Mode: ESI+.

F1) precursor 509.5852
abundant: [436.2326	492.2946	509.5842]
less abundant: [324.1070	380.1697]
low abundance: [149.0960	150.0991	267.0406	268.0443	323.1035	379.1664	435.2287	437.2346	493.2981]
Low-mass fragments fit 149.0960 C10H13O+. Retention 0.4 min.

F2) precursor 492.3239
abundant: [251.0463 [C12H12O4P+]	307.1087 [C16H20O4P+]	363.1712 [C20H28O4P+]	419.2338 [C24H36O4P+ (C4H11N lost)]	475.2964 [C28H44O4P+ (NH3 lost)]]
low abundance: [404.1982]
Tentatively bis(2,4-ditert-butylphenyl) hydrogen phosphate, CC(C)(C)c1ccc(OP(=O)(O)Oc2ccc(C(C)(C)C)cc2C(C)(C)C)c(C(C)(C)C)c1 (C28H43O4P, [M+NH4]+). Class: Organic phosphoric acids and derivatives. Retention 0.4 min.
Chance of each structure for C28H43O4P [M+NH4]+: 0.63 bis(2,4-ditert-butylphenyl) hydrogen phosphate, CC(C)(C)c1ccc(OP(=O)(O)Oc2ccc(C(C)(C)C)cc2C(C)(C)C)c(C(C)(C)C)c1; 0.04 bis(2,6-ditert-butylphenyl) hydrogen phosphate, CC(C)(C)c1cccc(C(C)(C)C)c1OP(=O)(O)Oc1c(C(C)(C)C)cccc1C(C)(C)C; 0.03 bis(3,5-ditert-butylphenyl) hydrogen phosphate, CC(C)(C)c1cc(OP(=O)(O)Oc2cc(C(C)(C)C)cc(C(C)(C)C)c2)cc(C(C)(C)C)c1; 0.30 other

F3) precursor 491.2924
abundant: [149.0959 [C10H13O+]	267.0412 [C12H12O5P+]	323.1038 [C16H20O5P+]	379.1661 [C20H28O5P+]	435.2286 [C24H36O5P+ (C4H8 lost)]	491.2912 [C28H44O5P+ (precursor)]]
less abundant: [121.0648 [C8H9O+]	251.0463 [C12H12O4P+]	307.1088 [C16H20O4P+]	363.1707 [C20H28O4P+]	419.2333 [C24H36O4P+ (C4H8O lost)]]
low abundance: [205.1588 [C14H21O+]	271.1092 [C13H20O4P+]	475.2971]
Likely formula C28H43O5P ([M+H]+, ion C28H44O5P+). Retention 0.5 min.

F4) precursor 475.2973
abundant: [251.0462 [C12H12O4P+]	307.1086 [C16H20O4P+]	363.1712 [C20H28O4P+]	419.2336 [C24H36O4P+ (C4H8 lost)]]
low abundance: [475.2952 [C28H44O4P+ (precursor)]]
Tentatively bis(2,4-ditert-butylphenyl) hydrogen phosphate, CC(C)(C)c1ccc(OP(=O)(O)Oc2ccc(C(C)(C)C)cc2C(C)(C)C)c(C(C)(C)C)c1 (C28H43O4P, [M+H]+). Class: Organic phosphoric acids and derivatives. Retention 0.5 min.
Chance of each structure for C28H43O4P [M+H]+: 0.59 bis(2,4-ditert-butylphenyl) hydrogen phosphate, CC(C)(C)c1ccc(OP(=O)(O)Oc2ccc(C(C)(C)C)cc2C(C)(C)C)c(C(C)(C)C)c1; 0.41 other

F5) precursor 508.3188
abundant: [323.1036 [C16H20O5P+]	379.1665 [C20H28O5P+]	435.2287 [C24H36O5P+ (C4H11N lost)]	491.2910 [C28H44O5P+ (NH3 lost)]]
less abundant: [149.0960 [C10H13O+]	267.0417 [C12H12O5P+]]
low abundance: [121.0645 [C8H9O+]	205.1582 [C14H21O+]	256.2989 [C17H38N+]	271.1083 [C13H20O4P+]]
Likely formula C28H43O5P ([M+NH4]+, ion C28H47NO5P+). Retention 0.5 min.

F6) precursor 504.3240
abundant: [263.0462 [C13H12O4P+]	319.1087 [C17H20O4P+]	375.1712 [C21H28O4P+]	431.2338 [C25H36O4P+ (C4H11N lost)]	487.2964 [C29H44O4P+ (NH3 lost)]]
less abundant: [407.3361]
low abundance: [89.0598	133.0859]
Ion formula probably C29H47NO4P+. This scan alone may not settle the call. Retention 0.5 min.

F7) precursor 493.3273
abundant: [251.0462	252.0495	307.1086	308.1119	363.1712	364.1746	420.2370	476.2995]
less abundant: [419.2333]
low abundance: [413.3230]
Ion formula probably C28H47NO4P+. What was isolated is the M+1 isotope of that ion. Retention 0.5 min.

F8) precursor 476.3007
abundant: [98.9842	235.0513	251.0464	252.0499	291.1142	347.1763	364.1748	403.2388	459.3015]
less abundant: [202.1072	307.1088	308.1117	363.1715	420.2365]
Likely formula C28H43O4P ([M+H]+, ion C28H44O4P+). What was isolated is the M+1 isotope of that ion. Retention 0.5 min.

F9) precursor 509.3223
abundant: [254.2474 [C16H32NO+]	281.2943 [C18H37N2+]	282.2783 [C18H36NO+]	284.3315	380.1696 [C19H26NO7+]	429.2962 [C22H41N2O6+ (C5H4O lost)]	429.3231	436.2322 [C23H34NO7+ (C4H11N lost)]	492.2944 [C27H42NO7+ (NH3 lost)]]
less abundant: [89.0596	95.0855 [C7H11+]	109.1012 [C8H13+]	253.2630 [C16H33N2+]	491.3849]
Ion formula probably C27H45N2O7+. This scan alone may not settle the call. Retention 0.5 min.

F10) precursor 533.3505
abundant: [81.0699 [C6H9+]	84.0808 [C5H10N+]	102.0913 [C5H12NO+]	119.0855 [C9H11+]	123.1167 [C9H15+]	145.0492	202.1070	216.1226]
less abundant: [95.0856 [C7H11+]	105.0004	106.9964	120.0888	133.0645 [C9H9O+]	159.0648]
Ion formula probably C30H50N2O4P+. Another ion of the same compound would help confirm this. Retention 0.5 min.

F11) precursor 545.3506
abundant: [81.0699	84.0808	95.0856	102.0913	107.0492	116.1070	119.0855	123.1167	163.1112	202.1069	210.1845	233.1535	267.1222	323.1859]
Low-mass fragments fit 123.1167 C9H15+, 119.0855 C9H11+, 116.1070 C6H14NO+, 107.0492 C7H7O+, 102.0913 C5H12NO+, 95.0856 C7H11+, 84.0808 C5H10N+, 81.0699 C6H9+. Possible markers: 84.0808 (lysine or pipecolate immonium). Retention 0.5 min.

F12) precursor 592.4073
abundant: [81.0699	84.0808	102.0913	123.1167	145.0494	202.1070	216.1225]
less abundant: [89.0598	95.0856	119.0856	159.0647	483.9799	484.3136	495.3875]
Ranked ion formulas (unconfirmed): C30H58NO10+ 0.60. Under C30H58NO10+: main product ions: 495.3875 C26H55O8+, 484.3136 C22H46NO10+, 216.1225 C10H18NO4+, 202.1070 C9H16NO4+, 159.0647 C7H11O4+, 145.0494 C6H9O4+, 123.1167 C9H15+, 119.0856 C9H11+, 95.0856 C7H11+, 89.0598 C4H9O2+, 81.0699 C6H9+. Retention 0.5 min.

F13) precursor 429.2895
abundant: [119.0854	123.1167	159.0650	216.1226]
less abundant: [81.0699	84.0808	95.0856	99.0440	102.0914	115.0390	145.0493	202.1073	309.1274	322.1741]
Low-mass fragments fit 123.1167 C9H15+, 119.0854 C9H11+, 115.0390 C5H7O3+, 102.0914 C5H12NO+, 99.0440 C5H7O2+, 95.0856 C7H11+, 84.0808 C5H10N+, 81.0699 C6H9+. Possible markers: 84.0808 (lysine or pipecolate immonium). Retention 0.5 min.

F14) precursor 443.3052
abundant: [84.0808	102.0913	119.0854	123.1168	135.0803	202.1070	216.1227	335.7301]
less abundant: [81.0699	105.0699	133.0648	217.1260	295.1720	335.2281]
Low-mass fragments fit 135.0803 C9H11O+, 123.1168 C9H15+, 119.0854 C9H11+, 105.0699 C8H9+, 102.0913 C5H12NO+, 84.0808 C5H10N+, 81.0699 C6H9+. Possible markers: 84.0808 (lysine or pipecolate immonium). Retention 0.5 min.

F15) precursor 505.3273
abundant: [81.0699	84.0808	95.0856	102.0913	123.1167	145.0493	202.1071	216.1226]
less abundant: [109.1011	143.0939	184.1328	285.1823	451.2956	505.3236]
Ranked ion formulas (unconfirmed): C28H45N2O6+ 0.55. Under C28H45N2O6+: assigned ions: 451.2956 C28H39N2O3+, 216.1226 C10H18NO4+, 202.1071 C9H16NO4+, 184.1328 C10H18NO2+, 145.0493 C6H9O4+, 123.1167 C9H15+, 109.1011 C8H13+, 102.0913 C5H12NO+, 95.0856 C7H11+, 84.0808 C5H10N+, 81.0699 C6H9+. Losses from the precursor: 3 H2O to 451.2956. Retention 0.5 min.

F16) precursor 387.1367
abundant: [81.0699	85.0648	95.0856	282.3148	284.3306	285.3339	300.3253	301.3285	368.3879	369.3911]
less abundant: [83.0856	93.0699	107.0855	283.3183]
Low-mass fragments fit 107.0855 C8H11+, 95.0856 C7H11+, 93.0699 C7H9+, 85.0648 C5H9O+, 83.0856 C6H11+, 81.0699 C6H9+. Retention 0.5 min.

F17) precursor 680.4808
abundant: [327.0782 [C18H16O4P+]	383.1409 [C22H24O4P+]	439.2036 [C26H32O4P+]	495.2664 [C30H40O4P+]	551.3292 [C34H48O4P+]	607.3920 [C38H56O4P+ (C4H11N lost)]	663.4547 [C42H64O4P+ (NH3 lost)]]
[M+NH4]+ of C42H63O4P, probably Tris(2,4-di-tert-butylphenyl)phosphate, CC(C)(C)c1ccc(OP(=O)(Oc2ccc(C(C)(C)C)cc2C(C)(C)C)Oc2ccc(C(C)(C)C)cc2C(C)(C)C)c(C(C)(C)C)c1. Class: Organic phosphoric acids and derivatives. Retention 0.5 min.
Chance of each structure for C42H63O4P [M+NH4]+: 0.84 Tris(2,4-di-tert-butylphenyl)phosphate, CC(C)(C)c1ccc(OP(=O)(Oc2ccc(C(C)(C)C)cc2C(C)(C)C)Oc2ccc(C(C)(C)C)cc2C(C)(C)C)c(C(C)(C)C)c1; 0.16 other

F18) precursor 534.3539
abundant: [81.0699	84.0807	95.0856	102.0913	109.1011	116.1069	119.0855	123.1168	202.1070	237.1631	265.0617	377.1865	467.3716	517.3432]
Ranked ion formulas (unconfirmed): C25H54NNaO7P+ 0.48. Low-mass fragments fit 123.1168 C9H15+, 119.0855 C9H11+, 116.1069 C6H14NO+, 109.1011 C8H13+, 102.0913 C5H12NO+, 95.0856 C7H11+, 84.0807 C5H10N+, 81.0699 C6H9+. Possible markers: 84.0807 (lysine or pipecolate immonium). Retention 0.5 min.

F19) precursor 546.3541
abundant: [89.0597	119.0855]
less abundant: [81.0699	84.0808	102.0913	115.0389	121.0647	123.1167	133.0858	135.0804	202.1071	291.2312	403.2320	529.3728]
Low-mass fragments fit 135.0804 C9H11O+, 133.0858 C6H13O3+, 123.1167 C9H15+, 121.0647 C8H9O+, 119.0855 C9H11+, 115.0389 C5H7O3+, 102.0913 C5H12NO+, 89.0597 C4H9O2+, 84.0808 C5H10N+, 81.0699 C6H9+. Possible markers: 133.0858 (polyethylene glycol unit), 89.0597 (polyethylene glycol unit). Retention 0.5 min.

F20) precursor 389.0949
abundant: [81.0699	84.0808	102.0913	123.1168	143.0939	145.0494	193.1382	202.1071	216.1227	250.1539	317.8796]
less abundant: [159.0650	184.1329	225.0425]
Low-mass fragments fit 123.1168 C9H15+, 102.0913 C5H12NO+, 84.0808 C5H10N+, 81.0699 C6H9+. Possible markers: 84.0808 (lysine or pipecolate immonium). Retention 0.5 min.

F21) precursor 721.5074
abundant: [84.0808 [C5H10N+]	123.1168 [C9H15+]	202.1071	307.3099 [C20H39N2+]	721.5042 [C44H70N2O4P+ (precursor)]]
less abundant: [59.0604 [C2H7N2+]	81.0699 [C6H9+]	95.0856 [C7H11+]	102.0912 [C5H12NO+]	145.0492	159.0649	216.1227	495.2663 [C30H40O4P+]	641.3666]
Ion formula probably C44H70N2O4P+. Another ion of the same compound would help confirm this. Retention 0.5 min.

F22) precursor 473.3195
abundant: [249.0670 [C13H14O3P+]	305.1295 [C17H22O3P+]	361.1920 [C21H30O3P+]	417.2545 [C25H38O3P+ (C4H8 lost)]]
less abundant: [135.0803	473.3181 [C29H46O3P+ (precursor)]]
low abundance: [105.0699 [C8H9+]	119.0855 [C9H11+]]
Likely formula C29H45O3P ([M+H]+, ion C29H46O3P+). Class: Benzene and substituted derivatives. Retention 0.5 min.
Chance of each structure for C29H45O3P [M+H]+: 0.25 CC(C)(C)c1ccc(OP(C)(=O)Oc2ccc(C(C)(C)C)cc2C(C)(C)C)c(C(C)(C)C)c1; 0.14 bis(2,4-ditert-butylphenyl) methyl phosphite, COP(Oc1ccc(C(C)(C)C)cc1C(C)(C)C)Oc1ccc(C(C)(C)C)cc1C(C)(C)C; 0.11 Cc1cc(C(C)(C)C)c(OP(O)Oc2ccc(C(C)(C)C)cc2C(C)(C)C)c(C(C)(C)C)c1; 0.50 other

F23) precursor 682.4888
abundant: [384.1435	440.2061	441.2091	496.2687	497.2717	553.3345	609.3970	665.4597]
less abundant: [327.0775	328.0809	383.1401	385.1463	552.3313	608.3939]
Ion formula probably C42H67NO4P+. What was isolated is the M+2 isotope of that ion. Retention 0.5 min.

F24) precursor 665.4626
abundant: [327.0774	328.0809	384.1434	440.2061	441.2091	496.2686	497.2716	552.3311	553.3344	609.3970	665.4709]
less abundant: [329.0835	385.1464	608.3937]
Composition C42H64O4P+; not identified further. What was isolated is the M+2 isotope of that ion. Retention 0.5 min.

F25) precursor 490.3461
abundant: [305.1295 [C17H22O3P+]	361.1920 [C21H30O3P+]	417.2545 [C25H38O3P+ (C4H11N lost)]	473.3170 [C29H46O3P+ (NH3 lost)]]
less abundant: [135.0803	249.0671 [C13H14O3P+]	282.3148 [C19H40N+]]
low abundance: [81.0700 [C6H9+]	102.0914	119.0855 [C9H11+]	123.1168 [C9H15+]	216.1228	472.4150]
Ion formula probably C29H49NO3P+. Class: Benzene and substituted derivatives. Retention 0.5 min.
Chance of each structure for C29H45O3P [M+NH4]+: 0.30 bis(2,4-ditert-butylphenyl) methyl phosphite, COP(Oc1ccc(C(C)(C)C)cc1C(C)(C)C)Oc1ccc(C(C)(C)C)cc1C(C)(C)C; 0.11 CC(C)(C)c1ccc(OP(C)(=O)Oc2ccc(C(C)(C)C)cc2C(C)(C)C)c(C(C)(C)C)c1; 0.59 other

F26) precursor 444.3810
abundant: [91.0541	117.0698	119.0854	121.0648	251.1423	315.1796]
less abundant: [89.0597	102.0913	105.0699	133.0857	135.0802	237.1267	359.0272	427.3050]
Low-mass fragments fit 135.0802 C9H11O+, 133.0857 C6H13O3+, 121.0648 C8H9O+, 119.0854 C9H11+, 117.0698 C9H9+, 105.0699 C8H9+, 102.0913 C5H12NO+, 91.0541 C7H7+, 89.0597 C4H9O2+. Possible markers: 133.0857 (polyethylene glycol unit), 91.0541 (benzyl or tropylium), 89.0597 (polyethylene glycol unit). Retention 0.5 min.

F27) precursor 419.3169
abundant: [85.1012 [C6H13+]	119.0855 [C9H11+]	120.0888	121.0921	149.0231 [C8H5O3+]]
less abundant: [71.0856 [C5H11+]]
low abundance: [89.0595	95.0855 [C7H11+]	107.0855 [C8H11+]	122.0956	123.1164 [C9H15+]	135.0801 [C9H11O+]	167.0334 [C8H7O4+]	402.2189]
Ion formula probably C26H43O4+. Class: Benzene and substituted derivatives. Retention 0.5 min.

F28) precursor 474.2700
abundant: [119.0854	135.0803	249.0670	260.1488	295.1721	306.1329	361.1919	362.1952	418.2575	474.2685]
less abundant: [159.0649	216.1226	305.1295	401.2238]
Low-mass fragments fit 135.0803 C9H11O+, 119.0854 C9H11+. Retention 0.6 min.

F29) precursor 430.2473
abundant: [159.0650 [C7H11O4+ from *CCOC(=O)CCC(=O)OC]	216.1226 [C10H18NO4+]	430.2426 [C21H36NO8+ (precursor)]]
less abundant: [99.0441 [C5H7O2+]	115.0389 [C5H7O3+ from *C(=O)CCC(=O)OC]	123.1167 [C9H15+]]
low abundance: [81.0699 [C6H9+]	84.0808 [C5H10N+ tetrahydropyridinium (piperidine type)]	102.0914 [C5H12NO+]	119.0854 [C9H11+]]
[M+H]+ of C21H35NO8, probably COC(=O)CCC(=O)OCCN1C(C)(C)CC(OC(=O)CCC(=O)OC)CC1(C)C. Class: Carboxylic acids and derivatives. Retention 0.6 min.
Chance of each structure for C21H35NO8 [M+H]+: 0.77 COC(=O)CCC(=O)OCCN1C(C)(C)CC(OC(=O)CCC(=O)OC)CC1(C)C; 0.23 other

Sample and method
Instrument: Thermo Fusion
Material: metabolite standards
Method: positive ion mode
Run type: standard
Data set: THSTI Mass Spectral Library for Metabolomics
Tags: metabolomics, standards
